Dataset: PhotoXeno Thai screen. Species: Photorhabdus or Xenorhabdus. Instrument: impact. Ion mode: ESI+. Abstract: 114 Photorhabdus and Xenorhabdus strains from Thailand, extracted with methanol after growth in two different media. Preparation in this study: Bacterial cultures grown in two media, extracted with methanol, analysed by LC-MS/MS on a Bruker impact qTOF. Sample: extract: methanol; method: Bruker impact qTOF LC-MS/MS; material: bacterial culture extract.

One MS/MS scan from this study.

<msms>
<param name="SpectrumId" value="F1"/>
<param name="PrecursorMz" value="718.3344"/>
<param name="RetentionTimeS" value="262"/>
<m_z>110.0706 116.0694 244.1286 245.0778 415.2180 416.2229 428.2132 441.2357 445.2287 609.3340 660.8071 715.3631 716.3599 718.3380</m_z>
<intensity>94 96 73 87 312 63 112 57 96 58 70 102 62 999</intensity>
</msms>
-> By mass alone: 116.0694 C5H10NO2+. No formula scored well. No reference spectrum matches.
